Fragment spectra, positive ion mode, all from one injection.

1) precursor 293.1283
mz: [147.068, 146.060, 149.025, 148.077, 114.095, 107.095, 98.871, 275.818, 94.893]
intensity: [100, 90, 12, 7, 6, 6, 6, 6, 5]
label: ["C9H9NO+•", "C9H8NO+", null, "C9H10NO+", null, null, null, null, null]
Interpretation: Ion formula probably C18H17N2O2+. Estimated probability 0.80. Eluted at 8.4 min.

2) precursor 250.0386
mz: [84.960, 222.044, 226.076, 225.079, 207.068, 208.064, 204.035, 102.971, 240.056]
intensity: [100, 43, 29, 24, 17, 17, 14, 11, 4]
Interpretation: Reads as calcium adduct ion (CaC10H12NO4+). Estimated probability 0.80. Eluted at 8.2 min.

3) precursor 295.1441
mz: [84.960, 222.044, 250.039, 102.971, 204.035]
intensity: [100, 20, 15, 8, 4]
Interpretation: Ion formula probably C18H19N2O2+. This ion alone may not settle the call. Some main peaks are unassigned, so the spectrum may be mixed. Eluted at 8.3 min.

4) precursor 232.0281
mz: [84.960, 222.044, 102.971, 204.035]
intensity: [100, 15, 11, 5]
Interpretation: Likely inorganic or metal-containing ion. Estimated probability 0.80. Eluted at 8.2 min.

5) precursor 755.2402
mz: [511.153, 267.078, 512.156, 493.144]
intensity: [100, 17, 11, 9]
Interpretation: Candidate ion formulas, none certain: C35H39N4O15+ (92% of fragment height). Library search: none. Eluted at 6.9 min.

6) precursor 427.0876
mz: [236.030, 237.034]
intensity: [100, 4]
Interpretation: No confident formula. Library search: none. Eluted at 5.9 min.

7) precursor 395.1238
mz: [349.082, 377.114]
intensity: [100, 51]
label: ["C19H13N2O5+", "C21H17N2O5+"]
Interpretation: Ion formula probably C21H19N2O6+. Estimated probability 0.63. Eluted at 8.0 min.
Ranked candidates for C21H18N2O6 [M+H]+: CCOC(=O)c1cnc2ccc(C(=O)OC)cc2c1Nc1cccc(C(=O)O)c1, p=0.35; CCOC(=O)c1cnc2ccc(C(=O)OC)cc2c1Nc1ccc(C(=O)O)cc1, p=0.03; not listed, p=0.62

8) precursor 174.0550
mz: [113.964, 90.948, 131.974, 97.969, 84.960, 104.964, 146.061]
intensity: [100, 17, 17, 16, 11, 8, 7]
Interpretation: Ion formula probably C10H8NO2+. This spectrum alone may not be enough to confirm it. Some main peaks are unassigned, so the spectrum may be mixed. Eluted at 8.4 min.

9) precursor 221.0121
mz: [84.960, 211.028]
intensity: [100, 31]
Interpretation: Likely inorganic or metal-containing ion. Estimated probability 0.65. Eluted at 8.0 min.

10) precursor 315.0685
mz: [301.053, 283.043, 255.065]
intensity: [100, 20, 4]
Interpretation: Losses from the precursor: CH4O to 283.043. Candidate ion formulas, none certain: C17H15O4S+ (79% of fragment height). If right, neutral C17H14O4S, [M+H]+. Assuming C17H15O4S+: fragments: 301.053 C16H13O4S+, 283.043 C16H11O3S+, 255.065 C15H11O4+. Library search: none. Eluted at 6.8 min.

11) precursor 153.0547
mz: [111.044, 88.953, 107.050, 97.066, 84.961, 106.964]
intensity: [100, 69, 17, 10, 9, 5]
label: ["C6H7O2+", null, "C7H7O+", "C6H9O+", null, null]
Interpretation: C8H9O3+; most likely C8H8O3 as [M+H]+. No structure assigned. Estimated probability 0.82. Eluted at 8.3 min.
Ranked candidates for C8H8O3 [M+H]+: Vanillin, COc1cc(C=O)ccc1O, p=0.09; Ortho-Vanillin, COc1cccc(C=O)c1O, p=0.05; 3',4'-Dihydroxyacetophenone, CC(=O)c1ccc(O)c(O)c1, p=0.04; not listed, p=0.82

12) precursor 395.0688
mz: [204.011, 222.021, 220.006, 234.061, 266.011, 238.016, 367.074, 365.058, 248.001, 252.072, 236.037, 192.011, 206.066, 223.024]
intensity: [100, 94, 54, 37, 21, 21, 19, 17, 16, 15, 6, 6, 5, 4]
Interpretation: Losses from the precursor: CO to 367.074, CH2O to 365.058. Candidate ion formulas, none certain: C11H15N4O12+ (91% of fragment height). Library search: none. Eluted at 8.2 min.

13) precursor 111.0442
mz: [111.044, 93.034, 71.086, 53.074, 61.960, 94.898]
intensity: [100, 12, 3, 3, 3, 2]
label: ["C6H7O2+ precursor", "C6H5O+", null, null, null, null]
Interpretation: C6H7O2+; most likely C6H6O2 as [M+H]+. No structure assigned. Estimated probability 0.83. Eluted at 8.4 min.

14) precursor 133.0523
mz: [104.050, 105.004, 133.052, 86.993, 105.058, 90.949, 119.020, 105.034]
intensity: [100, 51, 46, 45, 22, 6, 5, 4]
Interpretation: Losses from the precursor: CO to 105.058. By mass alone: 104.050 C7H6N+. No confident formula. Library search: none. Eluted at 8.2 min.

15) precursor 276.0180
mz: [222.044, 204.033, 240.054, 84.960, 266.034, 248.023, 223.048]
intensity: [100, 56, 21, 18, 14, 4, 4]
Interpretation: Likely metal adduct ion. Estimated probability 0.77. Eluted at 5.8 min.

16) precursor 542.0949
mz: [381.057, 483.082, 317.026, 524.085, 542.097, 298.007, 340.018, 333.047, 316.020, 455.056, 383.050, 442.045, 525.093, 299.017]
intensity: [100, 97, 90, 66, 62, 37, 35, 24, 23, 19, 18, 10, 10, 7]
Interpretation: Losses from the precursor: H2O to 524.085. No confident formula. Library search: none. Eluted at 6.9 min.

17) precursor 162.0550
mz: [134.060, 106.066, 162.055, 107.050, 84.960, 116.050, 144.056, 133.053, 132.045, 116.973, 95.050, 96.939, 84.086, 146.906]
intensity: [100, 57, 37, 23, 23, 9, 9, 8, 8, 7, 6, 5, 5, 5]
label: ["C8H8NO+", "C7H8N+", "C9H8NO2+ precursor", "C7H7O+", null, "C8H6N+", null, null, "C8H6NO+", null, "C6H7O+", null, null, null]
Interpretation: C9H8NO2+; most likely C9H7NO2 as [M+H]+. No structure assigned. Class: Indoles and derivatives. Estimated probability 0.81. Eluted at 5.9 min.
Ranked candidates for C9H7NO2 [M+H]+: 5-hydroxy-1H-indole-3-carbaldehyde, O=Cc1c[nH]c2ccc(O)cc12, p=0.07; 6-hydroxy-1H-indole-3-carbaldehyde, O=Cc1c[nH]c2cc(O)ccc12, p=0.06; not listed, p=0.87

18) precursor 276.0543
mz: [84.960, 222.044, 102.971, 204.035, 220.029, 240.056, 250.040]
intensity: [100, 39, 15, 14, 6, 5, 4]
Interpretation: Reads as calcium adduct ion (CaC12H14NO4+). Estimated probability 0.53. Eluted at 7.7 min.

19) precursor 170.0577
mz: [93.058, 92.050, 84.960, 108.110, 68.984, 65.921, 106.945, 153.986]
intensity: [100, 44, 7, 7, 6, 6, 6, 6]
label: ["C6H7N+•", "C6H6N+", null, null, null, null, null, null]
Interpretation: [M+Na]+ of C9H9NO; best candidate, uncertain: 3-methyl-2-oxindole, CC1C(O)=Nc2ccccc21. Class: Indoles and derivatives. This ion alone may not settle the call. Estimated probability 0.59. Eluted at 8.3 min.

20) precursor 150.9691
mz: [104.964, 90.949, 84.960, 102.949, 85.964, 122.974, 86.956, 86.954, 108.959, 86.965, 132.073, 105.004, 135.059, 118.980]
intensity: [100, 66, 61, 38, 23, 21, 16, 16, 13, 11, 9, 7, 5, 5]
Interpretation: Likely inorganic or metal-containing ion. Estimated probability 0.80. Eluted at 8.3 min.

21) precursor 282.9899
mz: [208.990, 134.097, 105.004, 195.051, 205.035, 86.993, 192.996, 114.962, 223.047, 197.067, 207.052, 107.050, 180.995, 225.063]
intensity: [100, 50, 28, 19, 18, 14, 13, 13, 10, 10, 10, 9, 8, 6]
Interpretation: Losses from the precursor: C2H2O3 to 208.990. No confident formula. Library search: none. Eluted at 5.7 min.

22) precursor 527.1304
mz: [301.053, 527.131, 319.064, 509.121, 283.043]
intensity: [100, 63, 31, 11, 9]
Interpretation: Losses from the precursor: H2O to 509.121. Candidate ion formulas, none certain: C26H27N2O6S2+ (100% of fragment height); C20H28N2NaO11S+ (100% of fragment height). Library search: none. Eluted at 6.9 min.

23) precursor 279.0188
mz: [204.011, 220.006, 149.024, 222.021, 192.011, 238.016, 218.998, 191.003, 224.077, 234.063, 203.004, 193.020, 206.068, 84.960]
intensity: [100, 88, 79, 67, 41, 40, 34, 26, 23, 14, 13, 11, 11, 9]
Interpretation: Losses from the precursor: C2H4O2 to 218.998, C3H2O3 to 193.020. Candidate ion formulas, none certain: C10H7N4O4S+ (77% of fragment height). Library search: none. Eluted at 8.2 min.

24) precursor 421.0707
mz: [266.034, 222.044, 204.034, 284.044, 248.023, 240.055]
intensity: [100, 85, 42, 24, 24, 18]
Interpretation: Candidate ion formulas, none certain: C18H17N2O8S+ (82% of fragment height). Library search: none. Eluted at 5.8 min.

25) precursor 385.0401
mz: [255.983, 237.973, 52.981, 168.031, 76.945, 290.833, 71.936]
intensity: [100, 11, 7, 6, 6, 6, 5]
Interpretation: Likely inorganic or metal-containing ion. Estimated probability 0.65. Eluted at 8.3 min.

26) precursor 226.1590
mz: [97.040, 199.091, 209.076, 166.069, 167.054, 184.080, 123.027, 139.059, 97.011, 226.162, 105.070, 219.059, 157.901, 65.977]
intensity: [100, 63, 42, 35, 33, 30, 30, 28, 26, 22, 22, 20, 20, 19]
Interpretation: By mass alone: 105.070 C8H9+. No confident formula. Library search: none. Eluted at 6.8 min.

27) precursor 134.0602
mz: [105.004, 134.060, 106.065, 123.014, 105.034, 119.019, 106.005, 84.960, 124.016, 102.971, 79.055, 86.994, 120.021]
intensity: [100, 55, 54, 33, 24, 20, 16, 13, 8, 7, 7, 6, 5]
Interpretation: Composition C8H8NO+; not identified further. May be an in-source fragment. Some main peaks are unassigned, so the spectrum may be mixed. Eluted at 7.4 min.

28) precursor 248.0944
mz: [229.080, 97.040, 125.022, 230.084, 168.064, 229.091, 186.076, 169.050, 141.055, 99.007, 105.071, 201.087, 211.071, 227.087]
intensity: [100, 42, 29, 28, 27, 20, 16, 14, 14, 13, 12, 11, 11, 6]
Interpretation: By mass alone: 105.071 C8H9+. No confident formula. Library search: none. Eluted at 6.9 min.

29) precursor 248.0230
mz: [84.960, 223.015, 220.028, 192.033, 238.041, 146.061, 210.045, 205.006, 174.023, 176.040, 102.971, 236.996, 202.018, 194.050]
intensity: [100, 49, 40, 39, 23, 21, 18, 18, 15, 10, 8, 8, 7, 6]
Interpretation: Reads as calcium adduct ion (CaC10H10NO4+). Estimated probability 0.92. Eluted at 7.1 min.

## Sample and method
Mass spectrometer: Thermo Fusion
Material: metabolite standards
Run type: standard
Project: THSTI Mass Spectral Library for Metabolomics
Tags: metabolomics, standards
